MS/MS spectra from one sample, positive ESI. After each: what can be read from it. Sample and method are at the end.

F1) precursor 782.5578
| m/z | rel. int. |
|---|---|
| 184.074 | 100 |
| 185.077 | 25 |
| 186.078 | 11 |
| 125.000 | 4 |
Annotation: A weak lead: PC 36:5, C44H78NO8P, [M+H]+. What was isolated is the M+2 isotope of that ion. Estimated probability 0.63. RT 17.0 min.

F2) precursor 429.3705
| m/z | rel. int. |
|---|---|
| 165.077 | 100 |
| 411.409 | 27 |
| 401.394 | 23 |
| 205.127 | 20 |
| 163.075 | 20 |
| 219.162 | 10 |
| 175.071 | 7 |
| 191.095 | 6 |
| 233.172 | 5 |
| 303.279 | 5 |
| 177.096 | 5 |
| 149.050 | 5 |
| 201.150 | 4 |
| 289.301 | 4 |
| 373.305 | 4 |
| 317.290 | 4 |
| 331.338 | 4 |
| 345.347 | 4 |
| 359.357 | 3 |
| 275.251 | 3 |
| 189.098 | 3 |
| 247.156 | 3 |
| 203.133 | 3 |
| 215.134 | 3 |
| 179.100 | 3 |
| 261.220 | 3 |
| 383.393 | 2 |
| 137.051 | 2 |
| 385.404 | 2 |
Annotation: Best ion formula, uncertain: C29H49O2+. A better scan would help confirm this. Some main peaks are unassigned, so the spectrum may be mixed. RT 18.8 min.

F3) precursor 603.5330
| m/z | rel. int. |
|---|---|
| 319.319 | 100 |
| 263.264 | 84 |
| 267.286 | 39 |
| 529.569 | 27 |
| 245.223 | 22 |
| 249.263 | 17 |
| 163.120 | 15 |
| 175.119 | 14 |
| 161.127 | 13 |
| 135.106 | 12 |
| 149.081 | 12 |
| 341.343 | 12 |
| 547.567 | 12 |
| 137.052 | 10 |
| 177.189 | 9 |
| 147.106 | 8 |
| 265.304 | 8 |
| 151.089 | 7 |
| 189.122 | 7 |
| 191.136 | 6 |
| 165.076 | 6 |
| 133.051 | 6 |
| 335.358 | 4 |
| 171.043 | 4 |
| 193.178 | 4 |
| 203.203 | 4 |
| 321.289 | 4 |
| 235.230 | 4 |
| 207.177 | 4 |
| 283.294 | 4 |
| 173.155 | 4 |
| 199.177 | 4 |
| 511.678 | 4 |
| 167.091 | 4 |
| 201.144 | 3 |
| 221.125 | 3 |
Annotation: Best ion formula, uncertain: C39H71O4+. Some main peaks are unassigned, so the spectrum may be mixed. RT 17.1 min.

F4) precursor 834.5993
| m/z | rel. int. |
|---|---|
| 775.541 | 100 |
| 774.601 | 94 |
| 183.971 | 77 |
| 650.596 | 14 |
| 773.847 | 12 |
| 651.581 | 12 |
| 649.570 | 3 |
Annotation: Best ion formula, uncertain: C48H85NO8P+. A better scan would help confirm this. Some main peaks are unassigned, so the spectrum may be mixed. RT 19.8 min.

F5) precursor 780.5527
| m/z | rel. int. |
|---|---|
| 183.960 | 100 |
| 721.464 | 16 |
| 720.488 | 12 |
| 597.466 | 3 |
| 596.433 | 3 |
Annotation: Best ion formula, uncertain: C44H79NO8P+. A better scan would help confirm this. Some main peaks are unassigned, so the spectrum may be mixed. RT 17.3 min.

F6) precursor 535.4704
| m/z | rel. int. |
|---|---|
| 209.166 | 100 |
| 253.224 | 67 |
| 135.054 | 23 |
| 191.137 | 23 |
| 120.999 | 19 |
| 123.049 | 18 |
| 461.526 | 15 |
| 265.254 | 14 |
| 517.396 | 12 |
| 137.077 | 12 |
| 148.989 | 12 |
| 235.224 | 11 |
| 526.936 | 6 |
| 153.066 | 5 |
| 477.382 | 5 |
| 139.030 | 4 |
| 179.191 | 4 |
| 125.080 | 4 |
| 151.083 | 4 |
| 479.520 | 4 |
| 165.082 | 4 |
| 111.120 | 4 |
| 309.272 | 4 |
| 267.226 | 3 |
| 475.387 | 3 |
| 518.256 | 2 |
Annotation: The ion is C34H63O4+. A better scan would help confirm this. Some main peaks are unassigned, so the spectrum may be mixed. RT 17.8 min.

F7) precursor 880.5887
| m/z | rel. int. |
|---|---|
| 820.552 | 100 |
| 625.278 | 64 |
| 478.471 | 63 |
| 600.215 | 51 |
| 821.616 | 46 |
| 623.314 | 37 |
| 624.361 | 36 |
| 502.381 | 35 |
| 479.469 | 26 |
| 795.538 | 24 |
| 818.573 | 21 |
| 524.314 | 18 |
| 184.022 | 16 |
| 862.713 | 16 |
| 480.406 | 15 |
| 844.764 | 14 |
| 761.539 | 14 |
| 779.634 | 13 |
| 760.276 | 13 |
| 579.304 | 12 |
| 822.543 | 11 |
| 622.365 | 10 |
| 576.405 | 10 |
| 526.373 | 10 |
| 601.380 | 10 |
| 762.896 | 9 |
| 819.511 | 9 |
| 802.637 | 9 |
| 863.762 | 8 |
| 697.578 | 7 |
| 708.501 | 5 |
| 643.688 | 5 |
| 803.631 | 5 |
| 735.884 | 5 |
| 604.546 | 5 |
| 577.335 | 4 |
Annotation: Best ion formula, uncertain: C45H87NO13P+. A better scan would help confirm this. RT 17.1 min.

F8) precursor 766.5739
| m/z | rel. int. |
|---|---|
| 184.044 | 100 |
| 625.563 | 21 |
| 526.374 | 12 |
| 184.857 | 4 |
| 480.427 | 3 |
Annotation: Best ion formula, uncertain: C44H81NO7P+. A better scan would help confirm this. Estimated probability 0.58. RT 19.3 min.

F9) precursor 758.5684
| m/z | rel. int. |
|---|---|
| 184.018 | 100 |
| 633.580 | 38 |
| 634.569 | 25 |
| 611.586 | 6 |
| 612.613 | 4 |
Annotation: Best ion formula, uncertain: C42H81NO8P+. A better scan would help confirm this. Some main peaks are unassigned, so the spectrum may be mixed. RT 19.7 min.

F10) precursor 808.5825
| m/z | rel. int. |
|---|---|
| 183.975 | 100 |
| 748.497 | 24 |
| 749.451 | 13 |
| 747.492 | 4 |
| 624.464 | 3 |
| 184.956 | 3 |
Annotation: Best ion formula, uncertain: C46H83NO8P+. Some main peaks are unassigned, so the spectrum may be mixed. RT 18.4 min.

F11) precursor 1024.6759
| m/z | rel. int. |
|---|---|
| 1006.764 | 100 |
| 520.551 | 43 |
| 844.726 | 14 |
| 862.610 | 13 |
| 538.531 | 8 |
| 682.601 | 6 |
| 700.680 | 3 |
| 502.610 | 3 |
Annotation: Best ion formula, uncertain: C52H98NO18+. A better scan would help confirm this. Some main peaks are unassigned, so the spectrum may be mixed. RT 17.5 min.

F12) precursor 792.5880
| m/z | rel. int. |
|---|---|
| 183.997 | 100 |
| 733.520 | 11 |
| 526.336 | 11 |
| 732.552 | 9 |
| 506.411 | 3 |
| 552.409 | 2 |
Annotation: Best ion formula, uncertain: C46H83NO7P+. A better scan would help confirm this. Some main peaks are unassigned, so the spectrum may be mixed. RT 19.6 min.

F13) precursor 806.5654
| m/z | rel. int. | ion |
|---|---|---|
| 623.501 | 100 |  |
| 747.493 | 57 | C41H73NaO8P+ loss of C3H9N |
| 146.982 | 51 | C2H5NaO4P+ |
| 806.566 | 34 | precursor |
| 601.519 | 29 | C39H69O4+ |
| 184.073 | 8 |  |
| 465.237 | 3 |  |
Annotation: Likely the lipid PC 36:3 (C44H82NO8P, [M+Na]+). Estimated probability 0.84. RT 18.9 min.

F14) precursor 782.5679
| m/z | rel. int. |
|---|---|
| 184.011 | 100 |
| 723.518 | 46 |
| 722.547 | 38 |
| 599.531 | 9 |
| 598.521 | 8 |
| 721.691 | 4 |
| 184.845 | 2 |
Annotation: Best ion formula, uncertain: C44H81NO8P+. RT 19.0 min.

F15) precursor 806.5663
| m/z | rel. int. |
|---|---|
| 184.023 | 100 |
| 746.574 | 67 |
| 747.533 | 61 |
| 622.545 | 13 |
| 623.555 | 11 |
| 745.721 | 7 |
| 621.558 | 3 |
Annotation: Best ion formula, uncertain: C46H81NO8P+. A better scan would help confirm this. RT 17.4 min.

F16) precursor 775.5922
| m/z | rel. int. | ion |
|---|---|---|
| 146.982 | 100 |  |
| 592.529 | 91 | C37H70NO4+ loss of C5H14NO4P |
| 570.547 | 56 | C38H70N2O+• |
| 716.521 | 33 | C39H75NO8P+ loss of C3H9N |
| 775.595 | 14 | precursor |
| 474.297 | 6 | C24H45NO6P+ |
| 184.073 | 5 | C5H15NO4P+ |
| 272.296 | 3 |  |
| 225.221 | 2 |  |
| 427.222 | 2 |  |
Annotation: Best ion formula, uncertain: C42H84N2O8P+. A better scan would help confirm this. Estimated probability 0.64. RT 19.1 min.

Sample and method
Mass spectrometer: LTQ Velos ETD
Sample metadata: run type: pooled QC; method: LC-MS/MS lipidomics positive mode
Study: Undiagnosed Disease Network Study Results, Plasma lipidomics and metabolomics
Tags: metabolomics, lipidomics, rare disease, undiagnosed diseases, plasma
